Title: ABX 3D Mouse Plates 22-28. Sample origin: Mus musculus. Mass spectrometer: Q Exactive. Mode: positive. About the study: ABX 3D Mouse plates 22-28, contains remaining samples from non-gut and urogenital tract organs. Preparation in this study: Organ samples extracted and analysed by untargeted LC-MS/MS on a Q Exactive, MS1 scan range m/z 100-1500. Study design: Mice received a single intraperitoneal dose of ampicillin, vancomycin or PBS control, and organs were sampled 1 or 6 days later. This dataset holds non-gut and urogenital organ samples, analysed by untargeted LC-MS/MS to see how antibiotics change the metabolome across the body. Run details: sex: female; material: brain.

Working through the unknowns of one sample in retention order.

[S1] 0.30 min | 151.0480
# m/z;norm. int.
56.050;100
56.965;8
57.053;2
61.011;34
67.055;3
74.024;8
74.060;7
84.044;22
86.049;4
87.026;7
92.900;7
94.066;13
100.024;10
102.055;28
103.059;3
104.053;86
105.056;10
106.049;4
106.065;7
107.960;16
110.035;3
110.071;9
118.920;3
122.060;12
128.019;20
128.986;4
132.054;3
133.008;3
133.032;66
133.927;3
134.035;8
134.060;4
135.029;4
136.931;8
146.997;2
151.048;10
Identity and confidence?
Fragments with one fitting formula: 102.055 C4H8NO2+, 84.044 C4H6NO+, 74.060 C3H8NO+, 74.024 C2H4NO2+, 56.050 C3H6N+. No formula scored well. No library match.

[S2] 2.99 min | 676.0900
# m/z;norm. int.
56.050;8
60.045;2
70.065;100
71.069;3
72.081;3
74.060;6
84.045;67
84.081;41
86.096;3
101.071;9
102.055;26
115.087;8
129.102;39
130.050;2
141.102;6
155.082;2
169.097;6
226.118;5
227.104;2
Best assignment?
Fragments with one fitting formula: 169.097 C8H13N2O2+, 141.102 C7H13N2O+, 129.102 C6H13N2O+, 115.087 C5H11N2O+, 102.055 C4H8NO2+, 101.071 C4H9N2O+, 84.081 C5H10N+, 84.045 C4H6NO+, 74.060 C3H8NO+, 70.065 C4H8N+, 56.050 C3H6N+. No formula scored well. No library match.

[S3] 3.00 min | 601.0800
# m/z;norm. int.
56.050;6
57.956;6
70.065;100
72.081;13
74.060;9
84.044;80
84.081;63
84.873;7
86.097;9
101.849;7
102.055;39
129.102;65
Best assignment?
Fragments with one fitting formula: 129.102 C6H13N2O+, 102.055 C4H8NO2+, 86.097 C5H12N+, 84.081 C5H10N+, 84.044 C4H6NO+, 74.060 C3H8NO+, 72.081 C4H10N+, 70.065 C4H8N+, 56.050 C3H6N+. No formula scored well. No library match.

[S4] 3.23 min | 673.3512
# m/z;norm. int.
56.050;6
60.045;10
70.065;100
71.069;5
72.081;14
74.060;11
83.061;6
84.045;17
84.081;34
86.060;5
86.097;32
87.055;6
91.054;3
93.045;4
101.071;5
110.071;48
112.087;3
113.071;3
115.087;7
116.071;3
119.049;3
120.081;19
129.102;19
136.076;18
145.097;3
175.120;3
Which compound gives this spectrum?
Fragments with one fitting formula: 136.076 C8H10NO+, 129.102 C6H13N2O+, 120.081 C8H10N+, 115.087 C5H11N2O+, 110.071 C5H8N3+, 101.071 C4H9N2O+, 87.055 C3H7N2O+, 86.097 C5H12N+, 86.060 C4H8NO+, 84.081 C5H10N+, 84.045 C4H6NO+, 83.061 C4H7N2+, 74.060 C3H8NO+, 72.081 C4H10N+, 70.065 C4H8N+, 60.045 C2H6NO+, 56.050 C3H6N+. No formula scored well. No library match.

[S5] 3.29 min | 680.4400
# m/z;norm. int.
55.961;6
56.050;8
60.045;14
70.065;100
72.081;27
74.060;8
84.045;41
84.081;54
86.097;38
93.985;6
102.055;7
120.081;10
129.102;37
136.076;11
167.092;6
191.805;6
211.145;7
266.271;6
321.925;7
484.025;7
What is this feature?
Fragments with one fitting formula: 136.076 C8H10NO+, 129.102 C6H13N2O+, 120.081 C8H10N+, 102.055 C4H8NO2+, 86.097 C5H12N+, 84.081 C5H10N+, 84.045 C4H6NO+, 74.060 C3H8NO+, 72.081 C4H10N+, 70.065 C4H8N+, 60.045 C2H6NO+, 56.050 C3H6N+. No formula scored well. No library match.

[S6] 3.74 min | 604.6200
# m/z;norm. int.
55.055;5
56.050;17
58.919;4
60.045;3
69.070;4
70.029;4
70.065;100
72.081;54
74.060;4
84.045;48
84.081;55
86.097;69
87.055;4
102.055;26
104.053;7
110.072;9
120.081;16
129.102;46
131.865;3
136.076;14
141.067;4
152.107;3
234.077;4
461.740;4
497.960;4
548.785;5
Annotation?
Fragments with one fitting formula: 136.076 C8H10NO+, 129.102 C6H13N2O+, 120.081 C8H10N+, 110.072 C5H8N3+, 102.055 C4H8NO2+, 86.097 C5H12N+, 84.081 C5H10N+, 84.045 C4H6NO+, 72.081 C4H10N+, 70.065 C4H8N+, 56.050 C3H6N+. No formula scored well. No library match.

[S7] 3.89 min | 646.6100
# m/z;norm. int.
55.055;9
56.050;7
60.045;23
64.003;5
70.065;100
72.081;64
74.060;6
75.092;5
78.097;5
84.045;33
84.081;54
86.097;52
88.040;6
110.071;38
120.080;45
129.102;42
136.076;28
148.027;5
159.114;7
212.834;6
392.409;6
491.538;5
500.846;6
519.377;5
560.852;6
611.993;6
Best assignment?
Fragments with one fitting formula: 136.076 C8H10NO+, 129.102 C6H13N2O+, 120.080 C8H10N+, 110.071 C5H8N3+, 88.040 C3H6NO2+, 86.097 C5H12N+, 84.081 C5H10N+, 84.045 C4H6NO+, 74.060 C3H8NO+, 72.081 C4H10N+, 70.065 C4H8N+, 60.045 C2H6NO+, 56.050 C3H6N+, 55.055 C4H7+. No formula scored well. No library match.

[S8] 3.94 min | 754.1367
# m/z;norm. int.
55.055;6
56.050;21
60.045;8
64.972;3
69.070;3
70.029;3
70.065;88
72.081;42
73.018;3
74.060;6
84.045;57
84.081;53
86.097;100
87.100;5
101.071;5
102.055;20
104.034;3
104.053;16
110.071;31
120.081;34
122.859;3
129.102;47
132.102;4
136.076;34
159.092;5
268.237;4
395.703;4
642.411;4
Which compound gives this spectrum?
Fragments with one fitting formula: 159.092 C10H11N2+, 136.076 C8H10NO+, 129.102 C6H13N2O+, 120.081 C8H10N+, 110.071 C5H8N3+, 102.055 C4H8NO2+, 101.071 C4H9N2O+, 86.097 C5H12N+, 84.081 C5H10N+, 84.045 C4H6NO+, 74.060 C3H8NO+, 72.081 C4H10N+, 70.065 C4H8N+, 60.045 C2H6NO+, 56.050 C3H6N+, 55.055 C4H7+. Formula candidates: C33H28N3O18+ (89% of fragment height). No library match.

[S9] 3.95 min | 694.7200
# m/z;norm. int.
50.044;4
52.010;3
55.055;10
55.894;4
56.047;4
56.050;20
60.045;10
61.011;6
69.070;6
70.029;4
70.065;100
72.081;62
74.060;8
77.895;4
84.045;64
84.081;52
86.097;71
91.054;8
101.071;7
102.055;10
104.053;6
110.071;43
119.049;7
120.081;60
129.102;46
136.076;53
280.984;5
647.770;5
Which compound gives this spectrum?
Fragments with one fitting formula: 136.076 C8H10NO+, 129.102 C6H13N2O+, 120.081 C8H10N+, 110.071 C5H8N3+, 102.055 C4H8NO2+, 101.071 C4H9N2O+, 91.054 C7H7+, 86.097 C5H12N+, 84.081 C5H10N+, 84.045 C4H6NO+, 74.060 C3H8NO+, 72.081 C4H10N+, 70.065 C4H8N+, 69.070 C5H9+, 60.045 C2H6NO+, 56.050 C3H6N+, 55.055 C4H7+. No formula scored well. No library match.

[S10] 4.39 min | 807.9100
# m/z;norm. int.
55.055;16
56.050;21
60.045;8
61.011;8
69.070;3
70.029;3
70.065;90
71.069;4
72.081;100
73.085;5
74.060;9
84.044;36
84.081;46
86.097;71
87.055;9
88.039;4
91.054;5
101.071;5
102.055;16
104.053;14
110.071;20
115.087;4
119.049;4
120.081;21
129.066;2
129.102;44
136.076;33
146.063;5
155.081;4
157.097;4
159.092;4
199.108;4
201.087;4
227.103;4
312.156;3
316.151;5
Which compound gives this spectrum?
Fragments with one fitting formula: 136.076 C8H10NO+, 129.102 C6H13N2O+, 120.081 C8H10N+, 110.071 C5H8N3+, 102.055 C4H8NO2+, 101.071 C4H9N2O+, 87.055 C3H7N2O+, 86.097 C5H12N+, 84.081 C5H10N+, 84.044 C4H6NO+, 74.060 C3H8NO+, 72.081 C4H10N+, 70.065 C4H8N+, 60.045 C2H6NO+, 56.050 C3H6N+, 55.055 C4H7+. No formula scored well. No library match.

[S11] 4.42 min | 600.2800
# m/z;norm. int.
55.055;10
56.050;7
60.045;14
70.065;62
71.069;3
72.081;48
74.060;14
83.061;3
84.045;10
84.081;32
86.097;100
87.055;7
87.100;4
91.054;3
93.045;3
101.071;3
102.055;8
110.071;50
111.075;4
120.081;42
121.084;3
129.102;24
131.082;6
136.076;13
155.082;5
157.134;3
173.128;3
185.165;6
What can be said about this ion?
Fragments with one fitting formula: 155.082 C7H11N2O2+, 136.076 C8H10NO+, 131.082 C5H11N2O2+, 129.102 C6H13N2O+, 120.081 C8H10N+, 110.071 C5H8N3+, 102.055 C4H8NO2+, 87.055 C3H7N2O+, 86.097 C5H12N+, 84.081 C5H10N+, 84.045 C4H6NO+, 74.060 C3H8NO+, 72.081 C4H10N+, 70.065 C4H8N+, 60.045 C2H6NO+, 56.050 C3H6N+, 55.055 C4H7+. No formula scored well. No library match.

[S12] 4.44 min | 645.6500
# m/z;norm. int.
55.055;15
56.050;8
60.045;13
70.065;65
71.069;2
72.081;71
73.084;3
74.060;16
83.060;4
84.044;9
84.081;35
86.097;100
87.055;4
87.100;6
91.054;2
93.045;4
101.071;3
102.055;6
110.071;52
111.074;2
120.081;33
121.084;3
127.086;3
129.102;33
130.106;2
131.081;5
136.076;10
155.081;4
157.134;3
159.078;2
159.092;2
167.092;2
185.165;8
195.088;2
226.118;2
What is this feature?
Fragments with one fitting formula: 136.076 C8H10NO+, 129.102 C6H13N2O+, 120.081 C8H10N+, 110.071 C5H8N3+, 102.055 C4H8NO2+, 86.097 C5H12N+, 84.081 C5H10N+, 84.044 C4H6NO+, 74.060 C3H8NO+, 72.081 C4H10N+, 70.065 C4H8N+, 60.045 C2H6NO+, 56.050 C3H6N+, 55.055 C4H7+. No formula scored well. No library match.

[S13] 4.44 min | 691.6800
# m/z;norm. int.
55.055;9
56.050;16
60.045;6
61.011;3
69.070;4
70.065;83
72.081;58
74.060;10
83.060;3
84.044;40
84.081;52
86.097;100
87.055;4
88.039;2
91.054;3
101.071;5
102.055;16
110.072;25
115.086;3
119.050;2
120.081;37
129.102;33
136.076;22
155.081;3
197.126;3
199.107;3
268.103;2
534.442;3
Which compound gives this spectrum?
Fragments with one fitting formula: 136.076 C8H10NO+, 129.102 C6H13N2O+, 120.081 C8H10N+, 110.072 C5H8N3+, 102.055 C4H8NO2+, 86.097 C5H12N+, 84.081 C5H10N+, 84.044 C4H6NO+, 74.060 C3H8NO+, 72.081 C4H10N+, 70.065 C4H8N+, 60.045 C2H6NO+, 56.050 C3H6N+, 55.055 C4H7+. No formula scored well. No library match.

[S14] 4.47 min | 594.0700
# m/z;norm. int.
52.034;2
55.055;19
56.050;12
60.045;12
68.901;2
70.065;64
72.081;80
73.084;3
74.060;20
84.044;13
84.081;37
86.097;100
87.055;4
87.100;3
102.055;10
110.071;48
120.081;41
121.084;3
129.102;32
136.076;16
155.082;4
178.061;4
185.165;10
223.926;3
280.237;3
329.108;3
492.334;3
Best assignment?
Fragments with one fitting formula: 136.076 C8H10NO+, 129.102 C6H13N2O+, 120.081 C8H10N+, 110.071 C5H8N3+, 102.055 C4H8NO2+, 86.097 C5H12N+, 84.081 C5H10N+, 84.044 C4H6NO+, 74.060 C3H8NO+, 72.081 C4H10N+, 70.065 C4H8N+, 60.045 C2H6NO+, 56.050 C3H6N+, 55.055 C4H7+. No formula scored well. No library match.

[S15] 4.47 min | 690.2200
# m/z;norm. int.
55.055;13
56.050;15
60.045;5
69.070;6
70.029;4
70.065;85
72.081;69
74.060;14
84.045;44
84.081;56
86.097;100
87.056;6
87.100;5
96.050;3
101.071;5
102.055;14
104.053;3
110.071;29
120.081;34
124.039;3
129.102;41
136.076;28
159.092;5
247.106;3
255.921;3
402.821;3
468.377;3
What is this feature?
Fragments with one fitting formula: 159.092 C10H11N2+, 136.076 C8H10NO+, 129.102 C6H13N2O+, 120.081 C8H10N+, 110.071 C5H8N3+, 102.055 C4H8NO2+, 87.056 C3H7N2O+, 86.097 C5H12N+, 84.081 C5H10N+, 84.045 C4H6NO+, 74.060 C3H8NO+, 72.081 C4H10N+, 70.065 C4H8N+, 69.070 C5H9+, 60.045 C2H6NO+, 56.050 C3H6N+, 55.055 C4H7+. Formula candidates: C24H40N3O20+ (98% of fragment height). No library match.
